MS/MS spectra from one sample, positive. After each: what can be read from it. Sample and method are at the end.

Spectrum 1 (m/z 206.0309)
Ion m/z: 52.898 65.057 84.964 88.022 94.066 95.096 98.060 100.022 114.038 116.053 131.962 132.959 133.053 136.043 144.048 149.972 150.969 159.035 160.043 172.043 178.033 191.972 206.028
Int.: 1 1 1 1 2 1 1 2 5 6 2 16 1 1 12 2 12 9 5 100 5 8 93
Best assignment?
Mass differences fit H2S to 172.043. Tentative formulas, best first: C7H12NO2S2+ 0.42. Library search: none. tR 12.5 min.

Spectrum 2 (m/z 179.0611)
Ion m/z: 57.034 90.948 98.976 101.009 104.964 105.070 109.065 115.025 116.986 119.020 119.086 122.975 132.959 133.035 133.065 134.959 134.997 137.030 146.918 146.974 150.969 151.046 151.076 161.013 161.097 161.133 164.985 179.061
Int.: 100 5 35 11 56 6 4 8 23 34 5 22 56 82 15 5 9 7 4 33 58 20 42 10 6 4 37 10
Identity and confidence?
Best ion formula, uncertain: C12H7N2+. May be an in-source fragment. Much of the strong signal is not assigned to this ion. tR 12.3 min.

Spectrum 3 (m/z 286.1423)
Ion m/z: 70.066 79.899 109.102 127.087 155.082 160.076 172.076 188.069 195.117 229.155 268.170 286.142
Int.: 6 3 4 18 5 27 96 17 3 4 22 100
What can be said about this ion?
Best ion formula, uncertain: C15H21NNaO3+. Confidence 0.74. tR 12.3 min.
Assigned peaks: m/z 70.066 C4H8N+; m/z 109.102 C8H13+; m/z 160.076 C10H10NO+; m/z 172.076 C11H10NO+; m/z 188.069 C9H11NNaO2+ loss of C6H10O; m/z 286.142 precursor

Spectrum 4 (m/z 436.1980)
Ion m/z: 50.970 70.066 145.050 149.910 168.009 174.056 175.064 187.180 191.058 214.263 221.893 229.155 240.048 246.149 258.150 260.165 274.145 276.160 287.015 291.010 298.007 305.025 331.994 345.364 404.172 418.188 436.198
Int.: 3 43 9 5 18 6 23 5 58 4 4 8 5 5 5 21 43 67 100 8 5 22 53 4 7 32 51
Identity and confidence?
Best ion formula, uncertain: C22H30NO8+. Confidence 0.59. tR 12.4 min.
Assigned peaks: m/z 70.066 C4H8N+; m/z 145.050 C6H9O4+; m/z 174.056 C10H8NO2+; m/z 175.064 C10H9NO2+•; m/z 191.058 C10H9NO3+•; m/z 246.149 C15H20NO2+; m/z 258.150 C16H20NO2+; m/z 260.165 C16H22NO2+; m/z 274.145 C16H20NO3+; m/z 276.160 C16H22NO3+; m/z 404.172 C21H26NO7+ loss of CH4O; m/z 418.188 C22H28NO7+ loss of H2O; m/z 436.198 precursor

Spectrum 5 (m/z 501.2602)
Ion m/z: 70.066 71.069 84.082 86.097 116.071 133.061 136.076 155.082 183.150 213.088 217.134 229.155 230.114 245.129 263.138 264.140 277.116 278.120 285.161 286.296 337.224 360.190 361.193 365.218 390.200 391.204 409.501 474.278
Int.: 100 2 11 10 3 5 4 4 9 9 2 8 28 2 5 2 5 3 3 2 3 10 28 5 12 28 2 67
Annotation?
Low-mass fragments fit 86.097 C5H12N+, 84.082 C5H10N+. Formula: undetermined. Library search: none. tR 12.3 min.

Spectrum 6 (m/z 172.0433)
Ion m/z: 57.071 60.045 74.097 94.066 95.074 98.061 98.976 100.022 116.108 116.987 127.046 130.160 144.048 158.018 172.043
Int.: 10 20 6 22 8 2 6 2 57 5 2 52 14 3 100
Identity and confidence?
Best ion formula, uncertain: C7H10NO2S+. The call may need more than this one scan. tR 12.4 min.

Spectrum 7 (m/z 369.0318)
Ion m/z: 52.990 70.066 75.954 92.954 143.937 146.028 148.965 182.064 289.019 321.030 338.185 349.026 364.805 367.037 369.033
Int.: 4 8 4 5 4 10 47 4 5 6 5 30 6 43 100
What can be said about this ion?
Mass differences fit HF to 349.026, CH4S to 321.030. Formula: undetermined. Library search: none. tR 12.5 min.

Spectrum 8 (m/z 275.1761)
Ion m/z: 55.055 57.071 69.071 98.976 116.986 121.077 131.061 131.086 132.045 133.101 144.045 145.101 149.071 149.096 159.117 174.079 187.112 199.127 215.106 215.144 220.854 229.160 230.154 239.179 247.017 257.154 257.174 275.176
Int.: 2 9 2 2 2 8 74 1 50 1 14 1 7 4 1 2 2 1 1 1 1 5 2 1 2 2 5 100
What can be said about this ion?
Best ion formula, uncertain: C16H23N2O2+. Confidence 0.61. tR 12.4 min.
Assigned peaks: m/z 57.071 C4H9+; m/z 121.077 C7H9N2+; m/z 131.061 C8H7N2+; m/z 132.045 C8H6NO+; m/z 144.045 C9H6NO+; m/z 149.071 C8H9N2O+; m/z 149.096 C10H13O+; m/z 275.176 precursor

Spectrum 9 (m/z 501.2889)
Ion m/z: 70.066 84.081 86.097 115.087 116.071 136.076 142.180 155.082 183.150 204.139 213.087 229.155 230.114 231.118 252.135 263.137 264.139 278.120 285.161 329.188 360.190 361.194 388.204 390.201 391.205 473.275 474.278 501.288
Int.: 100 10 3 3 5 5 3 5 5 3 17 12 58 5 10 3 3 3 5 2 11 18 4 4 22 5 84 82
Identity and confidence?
Mass differences fit HCN to 474.278. Low-mass fragments fit 155.082 C7H11N2O2+, 84.081 C5H10N+. Formula: undetermined. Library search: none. tR 12.3 min.

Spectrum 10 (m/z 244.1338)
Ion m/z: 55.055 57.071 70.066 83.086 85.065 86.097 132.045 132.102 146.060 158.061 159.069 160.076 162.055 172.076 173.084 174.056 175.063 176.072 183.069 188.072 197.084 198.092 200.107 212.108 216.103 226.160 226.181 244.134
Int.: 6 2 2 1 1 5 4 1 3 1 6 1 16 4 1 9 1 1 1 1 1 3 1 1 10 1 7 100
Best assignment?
Likely formula C15H17NO2 ([M+H]+, ion C15H18NO2+). Confidence 0.78. tR 12.6 min.
Assigned peaks: m/z 55.055 C4H7+; m/z 57.071 C4H9+; m/z 70.066 C4H8N+; m/z 83.086 C6H11+; m/z 85.065 C5H9O+; m/z 86.097 C5H12N+; m/z 132.045 C8H6NO+; m/z 146.060 C9H8NO+ loss of C6H10O; m/z 158.061 C10H8NO+ loss of C5H10O; m/z 159.069 C10H9NO+•; m/z 160.076 C10H10NO+ loss of C5H8O; m/z 162.055 C9H8NO2+ loss of C6H10; m/z 172.076 C11H10NO+ loss of C4H8O; m/z 174.056 C10H8NO2+ loss of C5H10; m/z 176.072 C10H10NO2+ loss of C5H8; m/z 188.072 C11H10NO2+ loss of C4H8; m/z 198.092 C13H12NO+ loss of C2H6O; m/z 212.108 C14H14NO+ loss of CH4O; m/z 216.103 C13H14NO2+ loss of C2H4; m/z 244.134 precursor

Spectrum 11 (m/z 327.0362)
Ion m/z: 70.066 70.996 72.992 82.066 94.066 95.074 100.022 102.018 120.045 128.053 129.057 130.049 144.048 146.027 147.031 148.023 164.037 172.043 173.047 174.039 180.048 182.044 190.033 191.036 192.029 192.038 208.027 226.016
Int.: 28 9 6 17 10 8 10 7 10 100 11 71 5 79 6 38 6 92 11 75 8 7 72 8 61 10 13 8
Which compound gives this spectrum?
Low-mass fragments fit 94.066 C6H8N+, 82.066 C5H8N+. Formula: undetermined. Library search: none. tR 12.5 min.

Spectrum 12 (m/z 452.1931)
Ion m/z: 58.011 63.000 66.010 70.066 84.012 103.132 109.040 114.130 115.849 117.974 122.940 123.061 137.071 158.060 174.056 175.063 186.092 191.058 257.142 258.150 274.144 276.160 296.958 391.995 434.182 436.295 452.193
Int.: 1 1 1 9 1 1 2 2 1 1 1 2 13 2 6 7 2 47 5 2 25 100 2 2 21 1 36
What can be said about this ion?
Likely formula C22H29NO9 ([M+H]+, ion C22H30NO9+). Confidence 0.82. tR 12.6 min.
Assigned peaks: m/z 70.066 C4H8N+; m/z 174.056 C10H8NO2+; m/z 191.058 C10H9NO3+•; m/z 274.144 C16H20NO3+; m/z 276.160 C16H22NO3+; m/z 434.182 C22H28NO8+ loss of H2O; m/z 452.193 precursor

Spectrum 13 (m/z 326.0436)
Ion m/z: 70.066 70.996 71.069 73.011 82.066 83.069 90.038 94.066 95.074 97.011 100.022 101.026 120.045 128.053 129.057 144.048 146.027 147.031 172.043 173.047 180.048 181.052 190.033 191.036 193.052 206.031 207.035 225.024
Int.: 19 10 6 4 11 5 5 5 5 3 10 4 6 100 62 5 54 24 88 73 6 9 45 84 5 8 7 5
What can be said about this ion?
Low-mass fragments fit 94.066 C6H8N+, 82.066 C5H8N+. Formula: undetermined. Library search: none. tR 12.5 min.

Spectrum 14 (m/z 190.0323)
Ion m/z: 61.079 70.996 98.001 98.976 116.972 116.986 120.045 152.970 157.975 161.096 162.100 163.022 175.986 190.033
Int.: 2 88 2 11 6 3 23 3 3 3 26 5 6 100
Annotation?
Tentatively Aeruginol, OCc1csc(-c2ccccc2O)n1 (C10H9NO2S, [M+H-H2O]+). The call may need more than this one scan. Confidence 0.53. tR 12.5 min.
Possible structures for C10H9NO2S [M+H-H2O]+ (probability): Aeruginol, OCc1csc(-c2ccccc2O)n1 0.53; none of these 0.47
Assigned peaks: m/z 70.996 C3H3S+; m/z 120.045 C7H6NO+ loss of C3H2S; m/z 163.022 C9H7OS+ loss of HCN; m/z 190.033 precursor

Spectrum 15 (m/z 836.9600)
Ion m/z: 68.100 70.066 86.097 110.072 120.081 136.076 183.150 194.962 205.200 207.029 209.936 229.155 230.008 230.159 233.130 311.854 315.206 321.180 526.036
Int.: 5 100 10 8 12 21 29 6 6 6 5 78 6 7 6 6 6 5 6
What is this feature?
Low-mass fragments fit 136.076 C8H10NO+, 120.081 C8H10N+, 110.072 C5H8N3+, 86.097 C5H12N+. Formula: undetermined. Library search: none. tR 12.4 min.

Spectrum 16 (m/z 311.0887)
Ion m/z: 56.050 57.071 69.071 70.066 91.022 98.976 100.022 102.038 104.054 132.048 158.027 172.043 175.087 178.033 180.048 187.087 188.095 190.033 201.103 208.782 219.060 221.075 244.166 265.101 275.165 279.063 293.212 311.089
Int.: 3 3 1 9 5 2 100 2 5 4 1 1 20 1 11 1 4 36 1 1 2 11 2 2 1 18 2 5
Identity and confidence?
Mass differences fit CH4O to 279.063. Low-mass fragments fit 70.066 C4H8N+. Tentative formulas, best first: C14H19N2O2S2+ 0.33. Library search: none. tR 12.5 min.

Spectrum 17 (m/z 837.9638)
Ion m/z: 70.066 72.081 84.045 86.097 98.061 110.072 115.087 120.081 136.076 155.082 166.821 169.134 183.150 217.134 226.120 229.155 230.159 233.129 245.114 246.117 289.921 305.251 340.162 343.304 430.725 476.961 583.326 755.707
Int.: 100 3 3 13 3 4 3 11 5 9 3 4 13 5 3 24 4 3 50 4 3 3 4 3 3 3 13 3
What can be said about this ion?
Low-mass fragments fit 155.082 C7H11N2O2+, 136.076 C8H10NO+, 120.081 C8H10N+, 86.097 C5H12N+. Formula: undetermined. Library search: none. tR 12.5 min.

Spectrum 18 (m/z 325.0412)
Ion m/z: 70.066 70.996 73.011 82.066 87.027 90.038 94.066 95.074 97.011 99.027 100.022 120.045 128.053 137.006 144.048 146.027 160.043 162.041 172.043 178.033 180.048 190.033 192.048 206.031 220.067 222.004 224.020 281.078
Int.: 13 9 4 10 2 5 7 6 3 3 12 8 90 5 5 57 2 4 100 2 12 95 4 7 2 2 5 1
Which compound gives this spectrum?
Low-mass fragments fit 94.066 C6H8N+, 82.066 C5H8N+. Tentative formulas, best first: C13H14N2O4PS+ 0.32. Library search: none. tR 12.5 min.

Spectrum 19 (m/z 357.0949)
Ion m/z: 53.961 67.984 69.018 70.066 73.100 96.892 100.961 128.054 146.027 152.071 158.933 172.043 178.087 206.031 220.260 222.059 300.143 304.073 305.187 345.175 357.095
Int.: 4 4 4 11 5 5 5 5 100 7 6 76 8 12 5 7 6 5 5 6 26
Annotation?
Low-mass fragments fit 152.071 C8H10NO2+, 70.066 C4H8N+. Tentative formulas, best first: C15H21N2O4S2+ 0.46. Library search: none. tR 12.3 min.

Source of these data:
Sample origin: Pseudomonas putida
MS platform: Q Exactive
Preparation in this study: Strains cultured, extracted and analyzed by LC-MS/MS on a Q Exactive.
Strain: NA-1
Study: Tiny Earth JGI strains Batch 1
